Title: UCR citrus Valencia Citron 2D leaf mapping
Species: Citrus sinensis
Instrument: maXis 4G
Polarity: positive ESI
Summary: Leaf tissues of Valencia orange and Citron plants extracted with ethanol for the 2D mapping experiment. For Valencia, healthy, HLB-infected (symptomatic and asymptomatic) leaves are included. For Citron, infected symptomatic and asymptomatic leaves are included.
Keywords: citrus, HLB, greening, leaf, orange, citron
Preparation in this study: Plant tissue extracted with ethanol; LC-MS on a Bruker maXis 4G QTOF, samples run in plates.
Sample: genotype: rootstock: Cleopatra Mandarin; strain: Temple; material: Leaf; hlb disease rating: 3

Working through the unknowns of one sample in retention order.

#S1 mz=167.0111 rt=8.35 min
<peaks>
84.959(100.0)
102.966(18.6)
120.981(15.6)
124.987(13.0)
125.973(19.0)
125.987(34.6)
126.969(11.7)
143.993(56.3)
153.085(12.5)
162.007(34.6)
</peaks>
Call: Likely inorganic or metal-containing ion.

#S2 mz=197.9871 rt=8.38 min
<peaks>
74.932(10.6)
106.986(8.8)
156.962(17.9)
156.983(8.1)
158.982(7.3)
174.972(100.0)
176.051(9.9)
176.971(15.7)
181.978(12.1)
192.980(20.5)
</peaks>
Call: Likely inorganic or metal-containing ion.

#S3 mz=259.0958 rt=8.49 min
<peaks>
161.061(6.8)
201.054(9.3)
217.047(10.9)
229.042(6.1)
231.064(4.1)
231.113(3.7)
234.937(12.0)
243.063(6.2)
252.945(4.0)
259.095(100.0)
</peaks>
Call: The ion is C15H15O4+. A better scan would help confirm this.

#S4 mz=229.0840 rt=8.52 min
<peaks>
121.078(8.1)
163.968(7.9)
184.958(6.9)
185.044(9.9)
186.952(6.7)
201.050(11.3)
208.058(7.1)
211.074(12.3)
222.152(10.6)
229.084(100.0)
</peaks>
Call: The ion is C14H13O3+. A better scan would help confirm this.

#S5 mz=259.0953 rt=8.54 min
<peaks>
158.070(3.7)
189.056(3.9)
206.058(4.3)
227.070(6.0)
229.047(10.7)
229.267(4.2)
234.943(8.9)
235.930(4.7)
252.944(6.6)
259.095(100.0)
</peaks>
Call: The ion is C15H15O4+. A better scan would help confirm this.

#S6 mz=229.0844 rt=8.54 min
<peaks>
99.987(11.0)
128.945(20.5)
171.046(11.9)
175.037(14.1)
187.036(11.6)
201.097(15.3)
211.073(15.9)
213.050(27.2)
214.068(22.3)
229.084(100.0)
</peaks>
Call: Tentative composition C14H13O3+. A better scan would help confirm this. Much of the strong signal is not assigned to this ion.

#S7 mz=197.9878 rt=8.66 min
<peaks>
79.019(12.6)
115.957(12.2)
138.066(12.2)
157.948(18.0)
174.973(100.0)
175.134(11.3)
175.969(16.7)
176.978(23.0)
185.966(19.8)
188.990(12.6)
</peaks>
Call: Likely inorganic or metal-containing ion. A better scan would help confirm this.

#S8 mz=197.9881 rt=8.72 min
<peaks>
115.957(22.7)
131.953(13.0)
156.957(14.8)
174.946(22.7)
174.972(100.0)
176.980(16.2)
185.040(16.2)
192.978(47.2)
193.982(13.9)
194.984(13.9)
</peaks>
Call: Likely inorganic or metal-containing ion. A better scan would help confirm this.

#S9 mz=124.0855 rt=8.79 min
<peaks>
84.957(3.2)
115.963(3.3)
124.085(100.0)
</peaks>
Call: Likely inorganic or metal-containing ion. A better scan would help confirm this.

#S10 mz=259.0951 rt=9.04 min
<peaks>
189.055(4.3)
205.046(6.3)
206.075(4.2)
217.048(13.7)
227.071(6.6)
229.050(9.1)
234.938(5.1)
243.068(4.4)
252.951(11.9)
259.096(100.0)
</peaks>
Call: Tentative composition C15H15O4+.

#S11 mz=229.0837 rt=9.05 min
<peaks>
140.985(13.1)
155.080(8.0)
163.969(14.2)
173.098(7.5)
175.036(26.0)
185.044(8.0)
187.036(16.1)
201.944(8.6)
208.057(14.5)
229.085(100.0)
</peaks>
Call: The ion is C14H13O3+. A better scan would help confirm this.

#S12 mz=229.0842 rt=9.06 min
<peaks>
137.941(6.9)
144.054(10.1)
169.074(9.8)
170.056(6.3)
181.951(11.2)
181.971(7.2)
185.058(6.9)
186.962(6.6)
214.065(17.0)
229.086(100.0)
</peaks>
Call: The ion is C14H13O3+. A better scan would help confirm this.

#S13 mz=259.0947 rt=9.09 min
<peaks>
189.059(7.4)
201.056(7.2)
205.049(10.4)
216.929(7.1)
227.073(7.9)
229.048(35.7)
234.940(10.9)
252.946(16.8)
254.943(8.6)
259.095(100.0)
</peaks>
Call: The ion is C15H15O4+. A better scan would help confirm this.

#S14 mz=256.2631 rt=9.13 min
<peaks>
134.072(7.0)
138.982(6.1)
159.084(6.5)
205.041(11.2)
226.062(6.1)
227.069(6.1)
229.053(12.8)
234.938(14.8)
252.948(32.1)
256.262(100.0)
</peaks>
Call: Tentative composition C16H34NO+. A better scan would help confirm this.

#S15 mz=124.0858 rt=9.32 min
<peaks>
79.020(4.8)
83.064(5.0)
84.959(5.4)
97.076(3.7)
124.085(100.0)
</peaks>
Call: The ion is C6H10N3+. A better scan would help confirm this.

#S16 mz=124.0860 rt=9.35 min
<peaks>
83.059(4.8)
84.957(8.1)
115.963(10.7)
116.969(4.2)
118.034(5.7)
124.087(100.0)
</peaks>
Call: Tentative composition C6H10N3+. A better scan would help confirm this.

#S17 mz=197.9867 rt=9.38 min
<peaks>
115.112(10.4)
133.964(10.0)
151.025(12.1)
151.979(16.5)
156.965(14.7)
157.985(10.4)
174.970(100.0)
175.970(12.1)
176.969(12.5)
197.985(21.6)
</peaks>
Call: Likely inorganic or metal-containing ion. A better scan would help confirm this.

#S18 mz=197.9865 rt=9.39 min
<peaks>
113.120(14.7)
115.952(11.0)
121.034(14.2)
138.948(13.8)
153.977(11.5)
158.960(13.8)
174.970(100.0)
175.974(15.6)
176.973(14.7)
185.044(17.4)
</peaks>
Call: Likely inorganic or metal-containing ion. A better scan would help confirm this.

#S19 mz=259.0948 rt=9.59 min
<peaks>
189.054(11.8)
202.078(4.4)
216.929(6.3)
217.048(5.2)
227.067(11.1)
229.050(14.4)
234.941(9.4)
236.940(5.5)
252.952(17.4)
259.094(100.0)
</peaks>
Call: The ion is C15H15O4+. A better scan would help confirm this.

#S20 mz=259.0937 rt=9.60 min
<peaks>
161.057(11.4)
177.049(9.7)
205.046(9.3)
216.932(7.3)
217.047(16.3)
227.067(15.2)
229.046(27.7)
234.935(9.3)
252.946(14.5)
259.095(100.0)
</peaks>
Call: Tentative composition C13H16NaO4+.

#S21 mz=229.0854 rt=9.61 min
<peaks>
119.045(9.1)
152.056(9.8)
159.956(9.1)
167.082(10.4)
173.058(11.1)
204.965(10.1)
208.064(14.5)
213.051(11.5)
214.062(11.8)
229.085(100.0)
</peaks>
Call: The ion is C14H13O3+. A better scan would help confirm this.

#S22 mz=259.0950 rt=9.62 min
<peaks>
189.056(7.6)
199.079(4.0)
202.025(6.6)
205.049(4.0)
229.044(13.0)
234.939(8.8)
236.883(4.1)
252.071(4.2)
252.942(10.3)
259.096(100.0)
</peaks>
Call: The ion is C15H15O4+. A better scan would help confirm this.

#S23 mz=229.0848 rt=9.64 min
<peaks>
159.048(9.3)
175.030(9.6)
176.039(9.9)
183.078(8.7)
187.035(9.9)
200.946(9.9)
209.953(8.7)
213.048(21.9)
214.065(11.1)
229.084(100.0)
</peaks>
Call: The ion is C14H13O3+. A better scan would help confirm this.

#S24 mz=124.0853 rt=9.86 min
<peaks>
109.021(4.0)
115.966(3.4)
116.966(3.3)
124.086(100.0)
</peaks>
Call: Likely inorganic or metal-containing ion. A better scan would help confirm this.

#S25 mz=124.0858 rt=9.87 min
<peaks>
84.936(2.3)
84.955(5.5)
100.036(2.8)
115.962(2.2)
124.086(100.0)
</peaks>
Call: Tentative composition C6H10N3+. A better scan would help confirm this.

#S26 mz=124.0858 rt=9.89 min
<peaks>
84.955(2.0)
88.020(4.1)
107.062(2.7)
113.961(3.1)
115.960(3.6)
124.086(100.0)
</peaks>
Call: Tentative composition C6H10N3+. A better scan would help confirm this.

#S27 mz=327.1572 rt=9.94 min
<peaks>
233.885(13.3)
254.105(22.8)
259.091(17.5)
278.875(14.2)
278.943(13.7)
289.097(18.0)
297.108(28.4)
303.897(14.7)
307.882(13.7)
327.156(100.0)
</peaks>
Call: Tentative composition C20H23O4+. A better scan would help confirm this. Much of the strong signal is not assigned to this ion.

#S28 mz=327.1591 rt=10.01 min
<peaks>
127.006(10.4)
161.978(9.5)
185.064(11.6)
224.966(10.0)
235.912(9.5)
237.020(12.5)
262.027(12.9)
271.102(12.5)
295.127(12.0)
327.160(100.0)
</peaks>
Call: Tentative composition C20H23O4+. A better scan would help confirm this.

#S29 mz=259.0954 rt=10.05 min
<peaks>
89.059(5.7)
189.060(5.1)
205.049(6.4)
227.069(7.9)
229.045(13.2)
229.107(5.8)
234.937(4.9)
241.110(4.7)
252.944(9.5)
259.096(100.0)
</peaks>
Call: The ion is C15H15O4+. A better scan would help confirm this.

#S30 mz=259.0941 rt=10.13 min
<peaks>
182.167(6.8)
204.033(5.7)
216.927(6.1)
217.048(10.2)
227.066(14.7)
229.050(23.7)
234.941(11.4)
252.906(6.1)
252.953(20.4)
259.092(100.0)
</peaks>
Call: Losses from the precursor: C3H6 to 217.048.
